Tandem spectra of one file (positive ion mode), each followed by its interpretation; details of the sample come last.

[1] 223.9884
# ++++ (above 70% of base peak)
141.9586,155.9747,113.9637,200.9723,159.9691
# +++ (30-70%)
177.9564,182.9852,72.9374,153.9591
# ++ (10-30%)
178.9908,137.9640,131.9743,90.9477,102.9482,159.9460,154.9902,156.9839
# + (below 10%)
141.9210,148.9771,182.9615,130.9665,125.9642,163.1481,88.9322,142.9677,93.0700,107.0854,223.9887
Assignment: Reads as inorganic or metal-containing ion. Estimated probability 0.80. Elutes at 8.2 min.

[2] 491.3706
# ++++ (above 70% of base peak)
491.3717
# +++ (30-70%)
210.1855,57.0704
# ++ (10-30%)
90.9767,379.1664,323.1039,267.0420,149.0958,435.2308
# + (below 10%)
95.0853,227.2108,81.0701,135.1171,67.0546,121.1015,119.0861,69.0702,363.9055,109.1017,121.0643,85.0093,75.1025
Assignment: Best ion formula, uncertain: C30H51O5+. Possibly formed in the source. Elutes at 8.3 min.

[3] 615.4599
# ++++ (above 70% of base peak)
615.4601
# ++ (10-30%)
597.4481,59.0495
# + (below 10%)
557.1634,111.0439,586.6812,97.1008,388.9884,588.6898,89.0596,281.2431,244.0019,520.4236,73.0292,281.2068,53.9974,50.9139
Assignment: Best ion formula, uncertain: C38H63O6+. A better scan would help confirm this. Elutes at 8.3 min.

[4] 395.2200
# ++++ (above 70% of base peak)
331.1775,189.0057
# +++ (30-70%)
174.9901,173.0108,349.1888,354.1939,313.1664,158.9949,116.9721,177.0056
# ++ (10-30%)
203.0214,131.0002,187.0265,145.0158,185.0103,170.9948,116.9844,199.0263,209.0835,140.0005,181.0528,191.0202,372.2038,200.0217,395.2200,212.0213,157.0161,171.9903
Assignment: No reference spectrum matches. No confident formula. Elutes at 8.3 min.

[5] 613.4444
# ++++ (above 70% of base peak)
613.4453 [C36H62NaO6+ (precursor)]
# ++ (10-30%)
59.0497 [C3H7O+],81.0699 [C6H9+]
# + (below 10%)
97.1012 [C7H13+],510.3797,95.0857 [C7H11+],360.3166,367.0322,374.3365,89.0602,244.7425,368.7884,53.9571
Assignment: Best ion formula, uncertain: C36H62NaO6+. A better scan would help confirm this. Estimated probability 0.71. Elutes at 8.3 min.

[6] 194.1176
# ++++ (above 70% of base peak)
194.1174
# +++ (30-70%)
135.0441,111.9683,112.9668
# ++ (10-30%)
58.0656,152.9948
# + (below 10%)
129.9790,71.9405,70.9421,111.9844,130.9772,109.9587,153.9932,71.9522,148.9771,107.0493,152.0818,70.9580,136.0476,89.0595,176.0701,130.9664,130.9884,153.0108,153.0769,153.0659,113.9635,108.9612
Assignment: Tentatively (4-carboxyphenyl)methyl-trimethylazanium, C[N+](C)(C)Cc1ccc(C(=O)O)cc1 (C11H16NO2, [M]+). Elutes at 8.3 min.

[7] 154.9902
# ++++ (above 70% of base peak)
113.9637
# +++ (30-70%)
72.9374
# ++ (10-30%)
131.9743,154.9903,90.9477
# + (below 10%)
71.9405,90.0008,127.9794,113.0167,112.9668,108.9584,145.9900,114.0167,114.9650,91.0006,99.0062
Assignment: Reads as inorganic or metal-containing ion. Estimated probability 0.80. Elutes at 8.3 min.

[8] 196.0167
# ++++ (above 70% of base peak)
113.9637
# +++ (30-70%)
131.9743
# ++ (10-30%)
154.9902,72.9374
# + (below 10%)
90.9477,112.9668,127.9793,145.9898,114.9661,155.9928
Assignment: Reads as inorganic or metal-containing ion. Estimated probability 0.80. Elutes at 8.3 min.

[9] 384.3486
# ++++ (above 70% of base peak)
338.3412 [C22H44NO+ (loss of CH2O2)]
# +++ (30-70%)
69.0701 [C5H9+],57.0704 [C4H9+],337.8957
# ++ (10-30%)
95.0855 [C7H11+],71.0858 [C5H11+],83.0859 [C6H11+],81.0701 [C6H9+],80.9481,92.0525,321.3147 [C22H41O+ (loss of CH5NO2)],121.1012 [C9H13+],97.1011 [C7H13+],109.1011 [C8H13+],111.1166 [C8H15+],135.1172 [C10H15+],111.0806 [C7H11O+],303.3049 [C22H39+ (loss of CH7NO3)],100.0756 [C5H10NO+],192.9995,318.1295,198.0314,107.0857 [C8H11+],114.0912 [C6H12NO+],99.1387,133.0100
# + (below 10%)
176.8944,83.9719
Assignment: Ion C23H46NO3+, likely [M+H]+ of C23H45NO3; structure open. A better scan would help confirm this. Estimated probability 0.75. Elutes at 8.3 min.
Possible structures for C23H45NO3 [M+H]+ (probability): 8% 23-amino-23-oxotricosanoic acid, NC(=O)CCCCCCCCCCCCCCCCCCCCCC(=O)O; 92% none of these

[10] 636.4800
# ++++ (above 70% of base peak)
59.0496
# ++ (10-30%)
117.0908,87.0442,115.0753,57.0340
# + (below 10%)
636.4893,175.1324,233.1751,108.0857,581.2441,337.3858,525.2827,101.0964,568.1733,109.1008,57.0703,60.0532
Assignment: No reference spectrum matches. Formula candidates: C35H67NNaO7+ (score 0.20, explains 79%). Small ions: 117.0908 C6H13O2+, 115.0753 C6H11O2+, 87.0442 C4H7O2+, 59.0496 C3H7O+, 57.0340 C3H5O+. Elutes at 8.4 min.

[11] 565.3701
# ++++ (above 70% of base peak)
565.3704 [C30H54NaO8+ (precursor)]
# + (below 10%)
59.0496 [C3H7O+],339.2492 [C18H36NaO4+],309.2790 [C20H37O2+],69.0703 [C5H9+],89.0593,81.0697 [C6H9+],111.0444 [C6H7O2+],126.9707,95.0858 [C7H11+],275.1937,67.0549 [C5H7+],53.0665
Assignment: Ion C30H54NaO8+, likely [M+Na]+ of C30H54O8; structure open. This ion alone may not settle the call. Estimated probability 0.85. Elutes at 8.4 min.

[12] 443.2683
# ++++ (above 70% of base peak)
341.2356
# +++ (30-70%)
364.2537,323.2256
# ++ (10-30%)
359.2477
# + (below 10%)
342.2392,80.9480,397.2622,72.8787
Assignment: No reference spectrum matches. Formula candidates: C21H39N4O4S+ (score 0.43, explains 85%). Elutes at 8.4 min.

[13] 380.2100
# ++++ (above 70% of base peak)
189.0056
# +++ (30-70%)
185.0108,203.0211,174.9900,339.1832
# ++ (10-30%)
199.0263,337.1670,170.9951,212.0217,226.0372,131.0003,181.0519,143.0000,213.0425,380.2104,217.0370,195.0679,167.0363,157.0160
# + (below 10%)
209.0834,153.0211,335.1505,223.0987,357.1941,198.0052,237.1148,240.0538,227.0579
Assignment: Reads as metal adduct ion. Estimated probability 0.87. Elutes at 8.4 min.

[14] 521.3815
# ++++ (above 70% of base peak)
521.3803 [C29H54NaO6+ (precursor)]
# +++ (30-70%)
239.1254 [C11H20NaO4+]
# + (below 10%)
184.0739 [C9H12O4+•],267.1563 [C13H24NaO4+],104.1070,309.2765 [C18H38NaO2+],67.0547 [C5H7+],95.0853 [C7H11+],191.0005,81.0702 [C6H9+],310.2814,57.0705 [C4H9+],419.7030,378.1436,377.7289,191.2099,357.9982,109.1014 [C8H13+],137.1643,58.9771,65.9030
Assignment: Best ion formula, uncertain: C29H54NaO6+. Estimated probability 0.51. Elutes at 8.4 min.

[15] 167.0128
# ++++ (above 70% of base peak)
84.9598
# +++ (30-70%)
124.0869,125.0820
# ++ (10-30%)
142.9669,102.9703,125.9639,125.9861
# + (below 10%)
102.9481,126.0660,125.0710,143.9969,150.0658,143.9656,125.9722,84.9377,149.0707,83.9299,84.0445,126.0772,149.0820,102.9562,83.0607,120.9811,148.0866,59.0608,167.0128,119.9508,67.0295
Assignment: Reads as inorganic or metal-containing ion. A better scan would help confirm this. Estimated probability 0.78. Elutes at 8.4 min.

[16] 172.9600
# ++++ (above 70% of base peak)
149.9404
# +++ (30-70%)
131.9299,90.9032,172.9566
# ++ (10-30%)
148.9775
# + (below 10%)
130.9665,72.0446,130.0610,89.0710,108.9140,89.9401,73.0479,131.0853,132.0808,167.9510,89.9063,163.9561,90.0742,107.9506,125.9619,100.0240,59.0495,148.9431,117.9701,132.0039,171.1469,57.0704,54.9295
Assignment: Reads as inorganic or metal-containing ion. Estimated probability 0.80. Elutes at 8.4 min.

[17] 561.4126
# ++++ (above 70% of base peak)
561.4132 [C32H58NaO6+ (precursor)]
# ++ (10-30%)
59.0497 [C3H7O+]
# + (below 10%)
95.0854 [C7H11+],81.0698 [C6H9+],129.0544 [C6H9O3+],57.0702 [C4H9+],111.0441 [C6H7O2+],444.2141,276.8229,123.0646 [C4H11O4+],155.1383,149.8780
Assignment: Best ion formula, uncertain: C32H58NaO6+. A better scan would help confirm this. Estimated probability 0.66. Elutes at 8.4 min.

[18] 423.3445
# ++++ (above 70% of base peak)
423.3449 [C24H48NaO4+ (precursor)]
# ++ (10-30%)
95.0854 [C7H11+],109.1012 [C8H13+],81.0700 [C6H9+]
# + (below 10%)
69.0702 [C5H9+],121.1013 [C9H13+],83.0854 [C6H11+],57.0702 [C4H9+],55.0548 [C4H7+],107.0856 [C8H11+],405.3754,387.3635,67.0545 [C5H7+],140.0701,135.1165 [C10H15+],91.0104,93.0701 [C7H9+]
Assignment: Best ion formula, uncertain: C24H48NaO4+. Estimated probability 0.70. Elutes at 8.4 min.

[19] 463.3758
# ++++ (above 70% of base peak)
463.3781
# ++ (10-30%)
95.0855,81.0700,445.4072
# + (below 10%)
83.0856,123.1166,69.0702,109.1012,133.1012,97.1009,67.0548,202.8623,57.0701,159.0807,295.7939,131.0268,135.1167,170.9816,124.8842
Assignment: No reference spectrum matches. No confident formula. Small ions: 135.1167 C10H15+, 133.1012 C10H13+, 123.1166 C9H15+, 109.1012 C8H13+, 97.1009 C7H13+, 95.0855 C7H11+, 83.0856 C6H11+, 81.0700 C6H9+, 69.0702 C5H9+, 67.0548 C5H7+, 57.0701 C4H9+. Elutes at 8.4 min.

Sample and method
Sample origin: Mus musculus
MS platform: Q Exactive
Study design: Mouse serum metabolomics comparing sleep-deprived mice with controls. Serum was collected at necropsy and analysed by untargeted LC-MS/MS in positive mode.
Strain: C57BL/6N
Method: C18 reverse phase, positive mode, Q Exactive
Treatment: sleep deprivation
Material: serum
Extract: methanol-water (4:1)
Dataset: ONR Primary - plasma
Tags: sleep, GNPS, plasma, metabolomics
MassIVE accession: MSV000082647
